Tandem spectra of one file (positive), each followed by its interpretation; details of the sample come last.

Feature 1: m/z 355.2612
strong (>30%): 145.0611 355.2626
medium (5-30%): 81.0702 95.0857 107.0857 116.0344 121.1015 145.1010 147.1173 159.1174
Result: Tentative composition C24H35O2+. This scan alone may not settle the call. Much of the strong signal is not assigned to this ion. Retention time: 6.0 min.

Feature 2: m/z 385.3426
strong (>30%): 67.0547 [C5H7+] 79.0545 [C6H7+] 81.0701 [C6H9+] 84.0810 [C5H10N+] 91.0544 [C7H7+] 93.0701 [C7H9+] 105.0700 [C8H9+] 129.1025 130.0866 [C6H12NO2+] 385.3454 [C22H45N2O3+ (precursor)]
Result: Likely Lys-C16:0, CCCCCCCCCCCCCCCC(=O)NC(CCCCN)C(=O)O or a close isomer (C22H44N2O3, [M+H]+). This scan alone may not settle the call. Retention time: 5.9 min.
Ranked candidates for C22H44N2O3 [M+H]+: Lys-C16:0, CCCCCCCCCCCCCCCC(=O)NC(CCCCN)C(=O)O, p=71% | 2-amino-6-(hexadecanoylamino)hexanoic acid, CCCCCCCCCCCCCCCC(=O)NCCCCC(N)C(=O)O, p=3% | other, p=26%

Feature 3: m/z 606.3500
strong (>30%): 104.1071 [C5H14NO+]
medium (5-30%): 86.0966 [C5H12N+] 547.2800 [C28H45NaO7P+]
weak (<5%): 71.0732 105.1107 139.0044 146.9826 162.9559 249.7890 561.7460
Result: A weak lead: LPC 23:5, C31H54NO7P, [M+Na]+. Retention time: 6.0 min.

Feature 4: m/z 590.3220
strong (>30%): 86.0966 [C5H12N+] 146.9820 [C2H5NaO4P+]
medium (5-30%): 67.0547 [C5H7+] 79.0545 [C6H7+] 81.0702 [C6H9+] 91.0544 [C7H7+] 93.0700 [C7H9+] 385.2742 [C25H37O3+] 407.2562 531.2490 [C27H41NaO7P+]
Result: A weak lead: LPC 22:6, C30H50NO7P, [M+Na]+. Retention time: 6.0 min.

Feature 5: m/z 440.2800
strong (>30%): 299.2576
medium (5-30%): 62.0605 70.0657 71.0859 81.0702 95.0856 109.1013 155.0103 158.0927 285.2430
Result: Small ions: 158.0927 C6H12N3O2+, 109.1013 C8H13+, 95.0856 C7H11+, 81.0702 C6H9+, 71.0859 C5H11+, 70.0657 C4H8N+, 62.0605 C2H8NO+. Formula: undetermined. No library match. Retention time: 5.8 min.

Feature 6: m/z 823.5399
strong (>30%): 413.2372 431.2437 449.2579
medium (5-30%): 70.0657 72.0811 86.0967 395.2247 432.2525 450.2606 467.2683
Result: Small ions: 86.0967 C5H12N+, 72.0811 C4H10N+, 70.0657 C4H8N+. Formula: undetermined. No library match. Retention time: 5.7 min.

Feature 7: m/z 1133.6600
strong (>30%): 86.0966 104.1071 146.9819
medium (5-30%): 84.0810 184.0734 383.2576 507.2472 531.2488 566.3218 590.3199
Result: Small ions: 104.1071 C5H14NO+, 86.0966 C5H12N+, 84.0810 C5H10N+. Often a marker: 104.1071 (choline); isomers are possible. Formula: undetermined. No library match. Retention time: 6.0 min.

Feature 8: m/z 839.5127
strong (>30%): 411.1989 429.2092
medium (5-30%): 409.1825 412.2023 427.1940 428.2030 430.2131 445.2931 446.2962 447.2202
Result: Formula: undetermined. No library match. Retention time: 5.7 min.

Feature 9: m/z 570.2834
strong (>30%): 184.0736 [C5H15NO4P+]
medium (5-30%): 67.0546 [C5H7+] 79.0545 [C6H7+] 81.0702 [C6H9+] 86.0966 [C5H12N+] 91.0544 [C7H7+] 93.0701 [C7H9+] 125.0000 [C2H6O4P+] 185.0771 385.2744 [C25H37O3+]
Result: A weak lead: LPS 22:6, C28H44NO9P, [M+H]+. This scan alone may not settle the call. Retention time: 5.9 min.

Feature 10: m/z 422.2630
strong (>30%): 155.0431 [C4H8N2NaO3+] 405.2389 422.2642 [C20H37N3NaO5+ (precursor)]
medium (5-30%): 81.0704 [C6H9+] 95.0860 [C7H11+] 308.2216 [C18H30NO3+] 333.2516 [C18H34N2NaO2+]
weak (<5%): 81.9368 84.0816 [C5H10N+] 102.1134
Result: C20H37N3NaO5+; most likely C20H37N3O5 as [M+Na]+. No structure assigned. This scan alone may not settle the call. Retention time: 5.8 min.
Ranked candidates for C20H37N3O5 [M+Na]+: CCCCCCCCCCCCCC(=O)NCC(=O)NC(CC(N)=O)C(=O)O, p=17% | other, p=83%

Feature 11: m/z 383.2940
strong (>30%): 383.2947 [C26H39O2+ (precursor)]
medium (5-30%): 101.0603 [C5H9O2+] 145.1013 [C11H13+] 159.1169 [C12H15+] 185.1324 [C14H17+] 199.1483 [C15H19+] 213.1642 [C16H21+] 227.1442 [C16H19O+] 319.2424 [C24H31+] 337.2520 [C24H33O+]
Result: C26H39O2+; most likely C26H42O4 as [M+H-2H2O]+. No structure assigned. Class: Steroids and steroid derivatives. Retention time: 6.0 min.
Ranked candidates for C26H42O4 [M+H-2H2O]+: CCOC(=O)CCC(C)C1CCC2C3C(O)CC4=CC(O)CCC4(C)C3CCC12C (in silico), p=15% | other, p=85%

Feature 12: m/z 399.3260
strong (>30%): 81.0701 [C6H9+] 95.0856 [C7H11+] 133.0610 135.1170 [C10H15+] 147.1171 [C11H15+] 161.1328 [C12H17+] 399.3264 [C27H43O2+ (precursor)]
medium (5-30%): 109.1014 [C8H13+] 121.1013 [C9H13+] 215.1801 [C16H23+]
Result: Ion formula C27H43O2+; adduct and structure open. Class: Steroids and steroid derivatives. This scan alone may not settle the call. Retention time: 5.8 min.

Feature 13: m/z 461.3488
strong (>30%): 70.0655 [C4H8N+] 461.3493 [C26H45N4O3+ (precursor)]
medium (5-30%): 60.0561 91.0544 [C7H7+] 112.0870 [C5H10N3+] 115.0867 [C5H11N2O+] 116.0708 [C5H10NO2+] 119.0856 [C9H11+] 158.0927 [C6H12N3O2+] 175.1193 [C6H15N4O2+]
Result: Probably FA 20:4 amide of arginine, C26H44N4O3, as [M+H]+. Retention time: 5.9 min.

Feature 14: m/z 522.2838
strong (>30%): 184.0736 [C5H15NO4P+] 337.2741 [C21H37O3+]
medium (5-30%): 67.0547 [C5H7+] 69.0703 [C5H9+] 81.0702 [C6H9+] 83.0858 [C6H11+] 86.0967 [C5H12N+] 95.0857 [C7H11+] 185.0771 338.2776
Result: A weak lead: LPS 18:2, C24H44NO9P, [M+H]+. Retention time: 5.9 min.

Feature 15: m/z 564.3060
strong (>30%): 86.0966 [C5H12N+] 146.9820 [C2H5NaO4P+]
medium (5-30%): 67.0546 [C5H7+] 79.0545 [C6H7+] 81.0701 [C6H9+] 91.0543 [C7H7+] 93.0701 [C7H9+] 381.2407 505.2334 [C25H39NaO7P+] 564.3083 [C28H48NNaO7P+ (precursor)]
Result: Probably LPC 20:5, C28H48NO7P, as [M+Na]+. Retention time: 5.7 min.

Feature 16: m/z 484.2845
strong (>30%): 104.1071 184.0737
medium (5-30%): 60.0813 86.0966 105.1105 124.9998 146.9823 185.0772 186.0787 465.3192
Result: Small ions: 104.1071 C5H14NO+, 86.0966 C5H12N+, 60.0813 C3H10N+. Often a marker: 104.1071 (choline); isomers are possible. Formula: undetermined. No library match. Retention time: 6.0 min.

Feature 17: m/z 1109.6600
strong (>30%): 86.0967 [C5H12N+] 104.1071 [C5H14NO+] 146.9821 [C2H5NaO4P+]
medium (5-30%): 84.0809 [C5H10N+] 184.0736 483.2484 507.2487 542.3237 566.3234 590.3220
Result: Tentative composition C56H100N2NaO14P2+. Retention time: 6.0 min.

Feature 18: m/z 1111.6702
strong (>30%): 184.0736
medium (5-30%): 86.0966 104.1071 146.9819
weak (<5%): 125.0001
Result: Small ions: 104.1071 C5H14NO+, 86.0966 C5H12N+. Formula: undetermined. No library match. Retention time: 6.0 min.

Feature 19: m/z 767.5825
strong (>30%): 357.2795 [C24H37O2+]
medium (5-30%): 81.0701 [C6H9+] 135.1170 [C10H15+] 149.1326 [C11H17+] 161.1327 [C12H17+] 215.1800 [C16H23+] 247.1697 [C16H23O2+] 321.2580 [C24H33+] 339.2687 [C24H35O+] 358.2827
Result: [M+H]+ of C48H78O7; a weak lead is CC(CCC(=O)OC1CCC2(C)C(CCC3C2CC(O)C2(C)C(C(C)CCC(=O)O)CCC32)C1)C1CCC2C3CCC4CC(O)CCC4(C)C3CC(O)C12C or something close to it. Class: Steroids and steroid derivatives. Retention time: 5.7 min.

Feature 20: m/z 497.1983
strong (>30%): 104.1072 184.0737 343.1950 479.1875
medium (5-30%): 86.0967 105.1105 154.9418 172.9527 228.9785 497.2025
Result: Neutral losses: H2O to 479.1875. Small ions: 104.1072 C5H14NO+, 86.0967 C5H12N+. Often a marker: 104.1072 (choline); isomers are possible. Formula: undetermined. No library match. Retention time: 5.9 min.

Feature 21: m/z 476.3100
strong (>30%): 86.0966 [C5H12N+] 476.3143 [C22H48NNaO6P+ (precursor)]
medium (5-30%): 82.9452 95.0856 [C7H11+] 104.1069 [C5H14NO+] 125.0000 163.0154 184.0735 335.2581 [C21H35O3+] 417.2402
Result: A weak lead: LPC O-14:0, C22H48NO6P, [M+Na]+. This scan alone may not settle the call. Retention time: 5.8 min.

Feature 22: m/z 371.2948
strong (>30%): 81.0701 [C6H9+] 95.0856 [C7H11+] 135.1170 [C10H15+] 147.1170 [C11H15+] 149.1327 [C11H17+] 161.1327 [C12H17+] 371.2952 [C25H39O2+ (precursor)]
medium (5-30%): 115.0755 [C6H11O2+] 121.1013 [C9H13+] 175.1485 [C13H19+]
Result: Likely Methyl Deoxycholate, COC(=O)CCC(C)C1CCC2C3CCC4CC(O)CCC4(C)C3CC(O)C12C or a close isomer (C25H42O4, [M+H-2H2O]+). Retention time: 6.0 min.
Ranked candidates: Methyl Deoxycholate, COC(=O)CCC(C)C1CCC2C3CCC4CC(O)CCC4(C)C3CC(O)C12C as [M+H-2H2O]+, p=48% | COC(=O)CCC(C)C1CCC2C3C(O)CC4CC(O)CCC4(C)C3CCC12C as [M+H-2H2O]+, p=6% | COC(=O)CCC(C)C1CCC2C3CCC4C=CCCC4(C)C3CC(O)C12C as [M+H-H2O]+, p=5% | COC(=O)CCC(C)C1CCC2C3CCC4CC(O)CCC4(C)C3C(O)CC12C as [M+H-2H2O]+, p=5% | CC(CCC(=O)O)C1(C)CCC2C3C(O)CC4CC(O)CCC4(C)C3CCC21C as [M+H-2H2O]+, p=3% | other, p=33%

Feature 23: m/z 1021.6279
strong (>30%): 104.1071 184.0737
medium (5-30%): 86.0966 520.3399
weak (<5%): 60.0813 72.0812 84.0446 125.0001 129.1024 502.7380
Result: Small ions: 104.1071 C5H14NO+, 86.0966 C5H12N+. Often a marker: 104.1071 (choline); isomers are possible. Formula: undetermined. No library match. Retention time: 6.0 min.

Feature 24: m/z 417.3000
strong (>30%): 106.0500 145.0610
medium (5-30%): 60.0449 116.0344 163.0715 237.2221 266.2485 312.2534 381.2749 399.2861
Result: Small ions: 145.0610 C5H9N2O3+, 116.0344 C4H6NO3+, 106.0500 C3H8NO3+, 60.0449 C2H6NO+. Formula: undetermined. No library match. Retention time: 6.0 min.

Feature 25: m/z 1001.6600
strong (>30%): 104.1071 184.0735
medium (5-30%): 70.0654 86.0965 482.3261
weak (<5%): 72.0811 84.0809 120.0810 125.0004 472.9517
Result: Small ions: 104.1071 C5H14NO+, 86.0965 C5H12N+, 70.0654 C4H8N+. Often a marker: 104.1071 (choline); isomers are possible. Formula: undetermined. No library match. Retention time: 5.9 min.

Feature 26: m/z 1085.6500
strong (>30%): 104.1071 [C5H14NO+]
medium (5-30%): 86.0966 [C5H12N+] 146.9820 [C2H5NaO4P+] 483.2484 507.2498 542.3232 566.3232
weak (<5%): 105.1105
Result: Tentative composition C54H100N2NaO14P2+. Retention time: 6.1 min.

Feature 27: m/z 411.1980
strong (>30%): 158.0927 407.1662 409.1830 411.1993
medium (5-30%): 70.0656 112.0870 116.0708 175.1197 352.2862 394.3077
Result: Small ions: 158.0927 C6H12N3O2+, 116.0708 C5H10NO2+, 112.0870 C5H10N3+, 70.0656 C4H8N+. Often a marker: 70.0656 (proline immonium); isomers are possible. Formula: undetermined. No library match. Retention time: 5.6 min.

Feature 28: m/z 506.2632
strong (>30%): 104.1071 [C5H14NO+] 184.0735
medium (5-30%): 86.0966 [C5H12N+] 162.0221 179.0490 447.1927 [C19H37KO7P+]
weak (<5%): 76.0221 81.0703 95.0856 411.1968
Result: A weak lead: LPC 14:0, C22H46NO7P, [M+K]+. This scan alone may not settle the call. Retention time: 5.6 min.

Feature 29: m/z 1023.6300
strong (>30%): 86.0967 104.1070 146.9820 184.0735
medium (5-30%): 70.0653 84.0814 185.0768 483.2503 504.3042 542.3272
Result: Small ions: 104.1070 C5H14NO+, 86.0967 C5H12N+, 84.0814 C5H10N+, 70.0653 C4H8N+. Often a marker: 104.1070 (choline); isomers are possible. Formula: undetermined. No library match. Retention time: 5.9 min.

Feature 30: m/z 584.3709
strong (>30%): 104.1071 [C5H14NO+]
medium (5-30%): 60.0813 [C3H10N+] 86.0966 [C5H12N+] 125.0000 [C2H6O4P+] 184.0736 [C5H15NO4P+] 584.3724 [C31H55NO7P+ (precursor)]
weak (<5%): 105.1104
Result: Tentative composition C31H55NO7P+. Class: Glycerophospholipids. Retention time: 6.0 min.

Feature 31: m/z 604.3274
strong (>30%): 86.0967 [C5H12N+] 104.1071 [C5H14NO+]
medium (5-30%): 198.9677 214.0483 [C10H9NNaO3+] 319.1935 337.2059
weak (<5%): 72.0811 [C4H10N+] 184.0745 502.2632 558.2838 [C32H41NNaO6+]
Result: Tentative composition C34H47NNaO7+. This scan alone may not settle the call. Retention time: 5.9 min.

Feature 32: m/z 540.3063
strong (>30%): 86.0966 [C5H12N+] 104.1071 [C5H14NO+] 146.9820 [C2H5NaO4P+] 481.2332 [C23H39NaO7P+]
medium (5-30%): 67.0547 [C5H7+] 81.0702 [C6H9+] 93.0701 [C7H9+] 335.2581 [C21H35O3+] 357.2397 540.3052 [C26H48NNaO7P+ (precursor)]
Result: A weak lead: LPC 18:3, C26H48NO7P, [M+Na]+. Retention time: 5.7 min.

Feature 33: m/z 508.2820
strong (>30%): 184.0736 [C5H15NO4P+]
medium (5-30%): 86.0967 [C5H12N+] 104.1071 [C5H14NO+] 125.0002 [C2H6O4P+]
weak (<5%): 60.0812
Result: Tentative composition C27H43NO6P+. This ion alone may not settle the call. Retention time: 6.0 min.

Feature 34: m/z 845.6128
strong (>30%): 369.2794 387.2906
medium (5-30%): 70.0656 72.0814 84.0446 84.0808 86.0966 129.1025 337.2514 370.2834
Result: Small ions: 86.0966 C5H12N+, 84.0808 C5H10N+, 84.0446 C4H6NO+, 72.0814 C4H10N+, 70.0656 C4H8N+. Often a marker: 86.0966 (leucine or isoleucine immonium), 70.0656 (proline immonium); isomers are possible. Formula: undetermined. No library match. Retention time: 5.7 min.

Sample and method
Organism or sample type: Mus musculus
Acquired on: Q Exactive
Preparation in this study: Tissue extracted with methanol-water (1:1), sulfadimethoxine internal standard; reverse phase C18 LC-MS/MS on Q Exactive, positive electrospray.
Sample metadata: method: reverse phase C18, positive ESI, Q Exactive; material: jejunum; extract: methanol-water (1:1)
Dataset: ABX 3D Mouse Plates 1-16
